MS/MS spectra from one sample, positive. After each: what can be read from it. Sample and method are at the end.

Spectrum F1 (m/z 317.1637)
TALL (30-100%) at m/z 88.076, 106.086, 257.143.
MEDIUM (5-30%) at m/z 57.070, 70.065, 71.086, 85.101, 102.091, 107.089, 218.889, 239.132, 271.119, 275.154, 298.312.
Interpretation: Precursor loses C2H4O2 to 257.143. Low-mass fragments fit 106.086 C4H12NO2+, 88.076 C4H10NO+, 85.101 C6H13+, 71.086 C5H11+, 70.065 C4H8N+, 57.070 C4H9+. Candidate ion formulas, none certain: C13H25N4O3S+ (70% of fragment height). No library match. The spectrum may be mixed. Eluted at 15.2 min. Collision energy 32.

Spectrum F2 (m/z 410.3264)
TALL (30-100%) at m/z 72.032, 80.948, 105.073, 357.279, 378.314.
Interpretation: Tentatively Hyodeoxycholic acid, CC(CCC(=O)O)C1CCC2C3CC(O)C4CC(O)CCC4(C)C3CCC12C or a related isomer (C24H40O4, [M+NH4]+). Eluted at 15.1 min. Collision energy 32.

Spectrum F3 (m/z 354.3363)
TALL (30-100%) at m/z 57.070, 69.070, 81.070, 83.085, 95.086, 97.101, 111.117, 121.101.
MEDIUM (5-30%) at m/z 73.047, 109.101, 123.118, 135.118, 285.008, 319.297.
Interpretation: Candidate ion formulas, none certain: C22H44NO2+ (61% of fragment height). Top candidate: [M+H]+ of C22H43NO2. Assuming C22H44NO2+: main product ions: 135.118 C10H15+, 123.118 C9H15+, 121.101 C9H13+, 111.117 C8H15+, 109.101 C8H13+, 97.101 C7H13+, 95.086 C7H11+, 83.085 C6H11+, 81.070 C6H9+, 69.070 C5H9+, 57.070 C4H9+. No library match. Eluted at 15.0 min. Collision energy 32.

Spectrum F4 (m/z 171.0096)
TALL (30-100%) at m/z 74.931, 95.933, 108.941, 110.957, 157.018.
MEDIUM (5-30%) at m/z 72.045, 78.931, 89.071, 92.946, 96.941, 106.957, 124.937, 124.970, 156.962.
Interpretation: Likely inorganic or metal-containing ion. The spectrum may be mixed. Eluted at 14.6 min. Collision energy 32.

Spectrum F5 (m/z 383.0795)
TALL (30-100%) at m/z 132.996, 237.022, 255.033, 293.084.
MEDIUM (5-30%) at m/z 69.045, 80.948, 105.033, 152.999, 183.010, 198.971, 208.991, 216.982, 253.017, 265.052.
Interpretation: Precursor loses C6H10O4 to 237.022. Low-mass fragments fit 69.045 C3H5N2+. Formula: undetermined. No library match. Eluted at 14.4 min. Collision energy 32.

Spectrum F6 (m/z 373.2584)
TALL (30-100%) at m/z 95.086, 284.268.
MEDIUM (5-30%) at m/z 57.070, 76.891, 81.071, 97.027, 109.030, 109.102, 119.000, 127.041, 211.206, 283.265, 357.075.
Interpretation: The ion is C20H37O6+. A better scan would help confirm this. Eluted at 15.1 min. Collision energy 32.

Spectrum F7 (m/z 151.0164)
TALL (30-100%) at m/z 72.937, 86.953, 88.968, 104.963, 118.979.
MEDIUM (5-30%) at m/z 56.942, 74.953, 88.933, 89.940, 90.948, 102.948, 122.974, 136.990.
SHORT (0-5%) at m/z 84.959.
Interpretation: Likely inorganic or metal-containing ion. The spectrum may be mixed. Eluted at 14.6 min. Collision energy 32.

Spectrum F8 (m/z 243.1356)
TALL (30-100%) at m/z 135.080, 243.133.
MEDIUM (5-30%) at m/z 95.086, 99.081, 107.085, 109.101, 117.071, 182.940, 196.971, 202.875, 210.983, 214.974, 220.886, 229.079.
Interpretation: Low-mass fragments fit 135.080 C9H11O+, 109.101 C8H13+, 107.085 C8H11+, 99.081 C6H11O+, 95.086 C7H11+. Formula: undetermined. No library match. The spectrum may be mixed. Eluted at 14.6 min. Collision energy 32.

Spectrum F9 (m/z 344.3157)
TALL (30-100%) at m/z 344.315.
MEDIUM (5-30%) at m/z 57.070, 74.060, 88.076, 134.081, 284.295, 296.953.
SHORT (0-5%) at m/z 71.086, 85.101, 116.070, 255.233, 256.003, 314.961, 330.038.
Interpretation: The ion is C20H42NO3+. A better scan would help confirm this. Eluted at 14.9 min. Collision energy 32.
Peaks:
  57.070 C4H9+
  71.086 C5H11+
  74.060 C3H8NO+
  85.101 C6H13+
  88.076 C4H10NO+
  116.070 C5H10NO2+
  134.081 C5H12NO3+
  284.295 C18H38NO+
  344.315 C20H42NO3+ (precursor)

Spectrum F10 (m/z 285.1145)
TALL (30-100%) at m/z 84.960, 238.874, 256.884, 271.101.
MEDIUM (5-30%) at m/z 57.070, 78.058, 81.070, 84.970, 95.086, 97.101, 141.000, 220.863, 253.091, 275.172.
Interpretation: Low-mass fragments fit 97.101 C7H13+, 95.086 C7H11+, 81.070 C6H9+, 57.070 C4H9+. Formula: undetermined. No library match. The spectrum may be mixed. Eluted at 14.8 min. Collision energy 32.

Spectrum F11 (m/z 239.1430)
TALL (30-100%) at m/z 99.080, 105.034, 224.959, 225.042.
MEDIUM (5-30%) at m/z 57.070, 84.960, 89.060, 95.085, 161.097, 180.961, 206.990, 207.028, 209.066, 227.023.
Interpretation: Best ion formula, uncertain: C17H19O+. The call may need more than this one scan. The spectrum may be mixed. Eluted at 14.8 min. Collision energy 32.

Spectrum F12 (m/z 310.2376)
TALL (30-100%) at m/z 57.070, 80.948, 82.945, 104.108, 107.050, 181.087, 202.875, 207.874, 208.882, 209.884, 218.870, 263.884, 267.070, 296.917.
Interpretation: Best ion formula, uncertain: C18H32NO3+. Eluted at 14.9 min. Collision energy 32.

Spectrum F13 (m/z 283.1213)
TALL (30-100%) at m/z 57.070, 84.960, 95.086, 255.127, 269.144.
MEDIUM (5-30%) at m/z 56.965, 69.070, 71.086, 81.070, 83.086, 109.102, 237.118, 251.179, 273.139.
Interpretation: Precursor loses CO to 255.127. Low-mass fragments fit 109.102 C8H13+, 95.086 C7H11+, 83.086 C6H11+, 81.070 C6H9+, 71.086 C5H11+, 69.070 C5H9+, 57.070 C4H9+. Formula: undetermined. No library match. The spectrum may be mixed. Eluted at 14.8 min. Collision energy 32.

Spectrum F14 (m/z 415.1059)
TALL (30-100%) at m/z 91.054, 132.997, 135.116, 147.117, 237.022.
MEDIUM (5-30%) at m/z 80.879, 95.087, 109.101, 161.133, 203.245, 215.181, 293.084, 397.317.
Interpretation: Low-mass fragments fit 161.133 C12H17+, 147.117 C11H15+, 135.116 C10H15+, 91.054 C7H7+. Formula: undetermined. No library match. Eluted at 14.4 min. Collision energy 32.

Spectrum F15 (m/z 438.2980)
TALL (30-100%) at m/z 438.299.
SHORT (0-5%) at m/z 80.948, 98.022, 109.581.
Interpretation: The ion is C23H45KNO4+. Another ion of the same compound would help confirm this. Eluted at 14.4 min. Collision energy 32.

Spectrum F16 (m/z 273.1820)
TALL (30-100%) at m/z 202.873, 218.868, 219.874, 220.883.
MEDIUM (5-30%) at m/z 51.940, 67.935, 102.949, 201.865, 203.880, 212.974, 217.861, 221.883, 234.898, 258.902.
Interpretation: Likely inorganic or metal-containing ion. The spectrum may be mixed. Eluted at 15.2 min. Collision energy 32.

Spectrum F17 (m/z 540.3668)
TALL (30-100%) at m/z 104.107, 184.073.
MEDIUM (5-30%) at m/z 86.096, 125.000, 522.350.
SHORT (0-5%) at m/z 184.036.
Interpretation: Ion C26H55NO8P+, likely [M+H]+ of C26H54NO8P; structure open. Likely class: Glycerophospholipids. Eluted at 14.5 min. Collision energy 32.
Peaks:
  86.096 C5H12N+
  104.107 C5H14NO+
  125.000 C2H6O4P+
  184.036 C4H11NO5P+
  184.073 C5H15NO4P+

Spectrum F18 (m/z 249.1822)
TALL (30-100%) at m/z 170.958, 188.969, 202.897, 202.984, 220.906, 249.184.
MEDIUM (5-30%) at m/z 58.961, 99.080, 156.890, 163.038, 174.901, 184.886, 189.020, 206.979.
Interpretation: Likely inorganic or metal-containing ion. The spectrum may be mixed. Eluted at 14.7 min. Collision energy 32.

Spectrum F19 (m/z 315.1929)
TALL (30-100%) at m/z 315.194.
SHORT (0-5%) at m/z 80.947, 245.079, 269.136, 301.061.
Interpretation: Best ion formula, uncertain: C18H28NaO3+. Another ion of the same compound would help confirm this. Eluted at 14.8 min. Collision energy 32.

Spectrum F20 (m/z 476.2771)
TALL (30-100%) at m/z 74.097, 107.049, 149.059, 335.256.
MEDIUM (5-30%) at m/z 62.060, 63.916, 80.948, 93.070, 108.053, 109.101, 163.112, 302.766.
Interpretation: Tentatively the lipid LPE 18:3 (C23H42NO7P, [M+H]+). A better scan would help confirm this. Eluted at 15.1 min. Collision energy 32.
Peaks:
  62.060 C2H8NO+
  74.097 C4H12N+
  93.070 C7H9+
  107.049 C7H7O+
  109.101 C8H13+
  149.059 C9H9O2+
  163.112 C11H15O+

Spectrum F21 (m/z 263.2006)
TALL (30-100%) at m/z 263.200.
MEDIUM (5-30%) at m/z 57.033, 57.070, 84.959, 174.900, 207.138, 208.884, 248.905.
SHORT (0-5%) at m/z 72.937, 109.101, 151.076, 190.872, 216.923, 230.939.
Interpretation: Best ion formula, uncertain: C17H27O2+. A better scan would help confirm this. The spectrum may be mixed. Eluted at 14.7 min. Collision energy 32.
Peaks:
  57.033 C3H5O+
  57.070 C4H9+
  109.101 C8H13+
  151.076 C9H11O2+
  207.138 C13H19O2+
  263.200 C17H27O2+ (precursor)

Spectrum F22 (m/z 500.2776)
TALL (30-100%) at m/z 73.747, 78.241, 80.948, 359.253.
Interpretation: The ion is C25H43NO7P+. A better scan would help confirm this. Eluted at 15.0 min. Collision energy 32.

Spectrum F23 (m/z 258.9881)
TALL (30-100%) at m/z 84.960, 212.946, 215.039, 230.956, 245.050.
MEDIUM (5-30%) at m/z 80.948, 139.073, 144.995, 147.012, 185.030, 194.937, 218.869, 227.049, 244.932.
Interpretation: Likely inorganic or metal-containing ion. The spectrum may be mixed. Eluted at 14.8 min. Collision energy 32.

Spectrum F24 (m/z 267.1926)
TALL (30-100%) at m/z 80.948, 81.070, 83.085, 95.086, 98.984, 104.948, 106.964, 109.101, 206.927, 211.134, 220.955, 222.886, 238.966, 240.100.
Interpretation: Formula: undetermined. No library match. The spectrum may be mixed. Eluted at 15.0 min. Collision energy 32.

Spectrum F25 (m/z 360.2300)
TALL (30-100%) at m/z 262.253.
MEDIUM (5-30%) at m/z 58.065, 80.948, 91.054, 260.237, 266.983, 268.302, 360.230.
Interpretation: Precursor loses H3PO4 to 262.253. Low-mass fragments fit 91.054 C7H7+, 58.065 C3H8N+. Formula: undetermined. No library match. Eluted at 14.5 min. Collision energy 32.

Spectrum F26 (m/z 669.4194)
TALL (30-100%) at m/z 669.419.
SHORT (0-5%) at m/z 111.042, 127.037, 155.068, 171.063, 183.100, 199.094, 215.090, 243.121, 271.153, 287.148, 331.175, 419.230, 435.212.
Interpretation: Tentatively Oxtoxynol-10, CC(C)(C)CC(C)(C)c1ccc(OCCOCCOCCOCCOCCOCCOCCOCCOCCOCCO)cc1 or a related isomer (C34H62O11, [M+Na]+). Likely class: Benzene and substituted derivatives. Eluted at 15.2 min. Collision energy 32.
Candidates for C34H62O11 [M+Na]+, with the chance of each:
  Oxtoxynol-10, CC(C)(C)CC(C)(C)c1ccc(OCCOCCOCCOCCOCCOCCOCCOCCOCCOCCO)cc1 37%
  CCOC(COCCOCCOCCOCCOCCOCCOCCOCCO)Oc1ccc(C(C)(C)CC(C)(C)C)cc1 5%
  CC(C)(C)CC(C)(C)c1ccccc1OCCOCCOCCOCCOCCOCCOCCOCCOCCOCCO 3%
  something else 55%
Peaks:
  111.042 C4H8NaO2+
  127.037 C4H8NaO3+
  155.068 C6H12NaO3+
  171.063 C6H12NaO4+
  183.100 C8H16NaO3+
  199.094 C8H16NaO4+
  215.090 C8H16NaO5+
  243.121 C10H20NaO5+
  271.153 C14H23O5+
  331.175 C16H27O7+
  669.419 C34H62NaO11+ (precursor)

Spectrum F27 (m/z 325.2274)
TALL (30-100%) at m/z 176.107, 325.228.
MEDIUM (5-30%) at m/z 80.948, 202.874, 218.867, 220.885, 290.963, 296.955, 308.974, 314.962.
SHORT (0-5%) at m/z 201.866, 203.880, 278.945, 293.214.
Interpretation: Candidate ion formulas, none certain: C21H29N2O+ (23% of fragment height). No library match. The spectrum may be mixed. Eluted at 14.8 min. Collision energy 32.

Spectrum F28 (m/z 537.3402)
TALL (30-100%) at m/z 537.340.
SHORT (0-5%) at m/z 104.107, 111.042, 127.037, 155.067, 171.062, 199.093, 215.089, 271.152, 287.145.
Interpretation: [M+Na]+ of C28H50O8; best candidate, uncertain: CC(C)(C)CC(C)(C)c1ccc(OCCOCCOCCOCCOCCOCCOCCO)cc1. Eluted at 15.1 min. Collision energy 32.
Candidates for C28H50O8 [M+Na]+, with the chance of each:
  CC(C)(C)CC(C)(C)c1ccc(OCCOCCOCCOCCOCCOCCOCCO)cc1 62%
  something else 38%
Peaks:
  111.042 C4H8NaO2+
  127.037 C4H8NaO3+
  155.067 C6H12NaO3+
  171.062 C6H12NaO4+
  199.093 C8H16NaO4+
  215.089 C8H16NaO5+
  271.152 C12H24NaO5+
  537.340 C28H50NaO8+ (precursor)

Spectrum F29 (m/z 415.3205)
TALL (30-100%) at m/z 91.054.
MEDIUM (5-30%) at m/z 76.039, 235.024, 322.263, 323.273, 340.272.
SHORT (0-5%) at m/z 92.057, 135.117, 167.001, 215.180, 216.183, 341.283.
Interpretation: Low-mass fragments fit 91.054 C7H7+, 76.039 C2H6NO2+. Formula: undetermined. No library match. The spectrum may be mixed. Eluted at 14.3 min. Collision energy 32.

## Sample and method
Source: Homo sapiens
MS platform: Thermo Q Exactive HF-X Orbitrap
Material: NIST SRM 1950 blood plasma
Run type: standard
This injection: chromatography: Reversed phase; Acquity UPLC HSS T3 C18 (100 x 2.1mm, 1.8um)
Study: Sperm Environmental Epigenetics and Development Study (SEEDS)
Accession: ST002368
